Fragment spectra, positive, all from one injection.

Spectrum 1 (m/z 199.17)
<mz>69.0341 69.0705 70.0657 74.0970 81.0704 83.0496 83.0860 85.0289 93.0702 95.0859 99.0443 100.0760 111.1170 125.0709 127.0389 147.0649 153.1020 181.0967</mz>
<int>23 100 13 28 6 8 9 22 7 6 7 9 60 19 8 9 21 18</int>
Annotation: Fragments with one fitting formula: 111.1170 C8H15+, 99.0443 C5H7O2+, 95.0859 C7H11+. Eluted at 4.8 min.

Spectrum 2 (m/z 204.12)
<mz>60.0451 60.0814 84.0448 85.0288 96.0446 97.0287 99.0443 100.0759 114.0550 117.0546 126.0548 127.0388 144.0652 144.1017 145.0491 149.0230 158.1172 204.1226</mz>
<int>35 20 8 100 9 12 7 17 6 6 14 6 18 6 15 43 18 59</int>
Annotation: Fragments with one fitting formula: 144.0652 C6H10NO3+. Eluted at 4.8 min.

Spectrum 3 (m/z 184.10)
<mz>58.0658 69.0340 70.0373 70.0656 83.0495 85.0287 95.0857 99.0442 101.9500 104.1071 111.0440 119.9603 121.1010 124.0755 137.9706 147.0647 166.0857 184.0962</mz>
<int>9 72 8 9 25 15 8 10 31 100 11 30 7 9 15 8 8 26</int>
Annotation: Fragments with one fitting formula: 121.1010 C9H13+, 104.1071 C5H14NO+. Eluted at 4.9 min.

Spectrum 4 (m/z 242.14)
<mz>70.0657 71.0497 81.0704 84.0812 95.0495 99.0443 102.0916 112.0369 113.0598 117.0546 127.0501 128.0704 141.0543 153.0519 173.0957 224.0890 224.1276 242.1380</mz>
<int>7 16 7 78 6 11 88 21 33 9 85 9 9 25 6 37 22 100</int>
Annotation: Fragments with one fitting formula: 141.0543 C7H9O3+, 128.0704 C6H10NO2+, 117.0546 C5H9O3+, 113.0598 C6H9O2+, 102.0916 C5H12NO+, 99.0443 C5H7O2+, 95.0495 C6H7O+. Eluted at 4.8 min.

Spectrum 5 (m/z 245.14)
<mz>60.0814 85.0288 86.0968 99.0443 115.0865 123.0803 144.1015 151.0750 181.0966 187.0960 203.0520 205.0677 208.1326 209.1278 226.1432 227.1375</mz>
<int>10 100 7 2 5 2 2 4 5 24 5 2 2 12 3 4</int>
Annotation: Fragments with one fitting formula: 86.0968 C5H12N+, 85.0288 C4H5O2+. Eluted at 4.9 min.

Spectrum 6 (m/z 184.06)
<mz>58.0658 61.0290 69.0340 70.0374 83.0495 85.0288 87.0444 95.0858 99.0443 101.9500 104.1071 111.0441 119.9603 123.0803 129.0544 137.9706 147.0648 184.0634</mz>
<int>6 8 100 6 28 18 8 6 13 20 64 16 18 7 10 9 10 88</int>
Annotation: Fragments with one fitting formula: 129.0544 C6H9O3+, 111.0441 C6H7O2+, 99.0443 C5H7O2+, 87.0444 C4H7O2+, 85.0288 C4H5O2+. Eluted at 4.9 min.

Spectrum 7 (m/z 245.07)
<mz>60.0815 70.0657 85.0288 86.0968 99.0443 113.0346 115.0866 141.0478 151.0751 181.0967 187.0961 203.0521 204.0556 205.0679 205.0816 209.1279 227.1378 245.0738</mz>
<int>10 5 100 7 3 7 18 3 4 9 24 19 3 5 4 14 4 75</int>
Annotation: Fragments with one fitting formula: 115.0866 C5H11N2O+, 113.0346 C4H5N2O2+, 86.0968 C5H12N+. Eluted at 4.8 min.

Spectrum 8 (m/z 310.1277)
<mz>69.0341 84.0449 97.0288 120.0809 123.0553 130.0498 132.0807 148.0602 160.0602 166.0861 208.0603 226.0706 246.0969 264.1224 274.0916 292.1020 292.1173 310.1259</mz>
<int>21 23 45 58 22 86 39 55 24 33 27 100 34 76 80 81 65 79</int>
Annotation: Fragments with one fitting formula: 166.0861 C9H12NO2+, 160.0602 C6H10NO4+, 148.0602 C5H10NO4+, 132.0807 C9H10N+, 130.0498 C5H8NO3+, 123.0553 C6H7N2O+, 120.0809 C8H10N+, 97.0288 C5H5O2+. Eluted at 4.7 min.

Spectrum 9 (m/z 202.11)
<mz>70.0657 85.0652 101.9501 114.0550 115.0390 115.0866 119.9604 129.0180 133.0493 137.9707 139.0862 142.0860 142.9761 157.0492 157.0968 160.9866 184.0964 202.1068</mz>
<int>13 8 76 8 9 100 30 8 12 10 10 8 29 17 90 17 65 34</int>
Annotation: No confident match or formula. Eluted at 4.7 min.

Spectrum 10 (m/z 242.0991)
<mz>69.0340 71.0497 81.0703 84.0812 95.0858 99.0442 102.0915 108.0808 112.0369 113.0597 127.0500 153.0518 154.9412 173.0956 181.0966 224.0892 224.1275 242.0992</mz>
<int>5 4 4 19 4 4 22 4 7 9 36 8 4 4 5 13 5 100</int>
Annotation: Fragments with one fitting formula: 113.0597 C6H9O2+, 102.0915 C5H12NO+, 99.0442 C5H7O2+, 81.0703 C6H9+. Eluted at 4.7 min.

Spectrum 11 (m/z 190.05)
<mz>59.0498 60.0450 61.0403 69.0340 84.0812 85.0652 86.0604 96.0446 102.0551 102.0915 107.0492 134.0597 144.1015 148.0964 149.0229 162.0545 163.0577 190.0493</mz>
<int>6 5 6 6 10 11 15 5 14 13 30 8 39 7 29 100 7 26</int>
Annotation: Fragments with one fitting formula: 107.0492 C7H7O+. Eluted at 4.9 min.

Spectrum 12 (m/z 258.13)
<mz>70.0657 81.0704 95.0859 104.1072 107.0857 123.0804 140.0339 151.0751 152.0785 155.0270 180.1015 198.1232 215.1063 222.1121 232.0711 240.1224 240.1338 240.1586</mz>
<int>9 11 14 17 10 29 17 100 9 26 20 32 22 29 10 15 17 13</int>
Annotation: Fragments with one fitting formula: 107.0857 C8H11+, 104.1072 C5H14NO+, 95.0859 C7H11+. Eluted at 4.9 min.

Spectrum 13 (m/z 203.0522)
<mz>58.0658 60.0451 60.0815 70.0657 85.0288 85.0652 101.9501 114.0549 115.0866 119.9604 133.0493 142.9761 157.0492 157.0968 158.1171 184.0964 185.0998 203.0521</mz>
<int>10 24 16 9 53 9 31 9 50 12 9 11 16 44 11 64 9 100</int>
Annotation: Fragments with one fitting formula: 133.0493 C5H9O4+. Eluted at 4.8 min.

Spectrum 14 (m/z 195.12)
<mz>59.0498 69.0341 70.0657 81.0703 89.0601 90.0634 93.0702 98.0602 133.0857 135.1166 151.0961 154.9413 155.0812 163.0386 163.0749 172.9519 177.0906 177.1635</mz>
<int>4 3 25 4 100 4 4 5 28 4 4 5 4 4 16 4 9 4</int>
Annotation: Unassigned. Eluted at 4.8 min.

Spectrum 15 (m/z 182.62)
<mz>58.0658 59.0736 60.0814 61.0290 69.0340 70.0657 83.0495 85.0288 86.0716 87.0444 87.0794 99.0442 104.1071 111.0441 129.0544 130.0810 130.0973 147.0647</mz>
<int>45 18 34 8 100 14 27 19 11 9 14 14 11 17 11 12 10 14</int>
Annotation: No confident match or formula. Eluted at 4.9 min.

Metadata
Species: Aspergillus wentii
Instrument: Q Exactive
Project: FAC-MS A terreus
MassIVE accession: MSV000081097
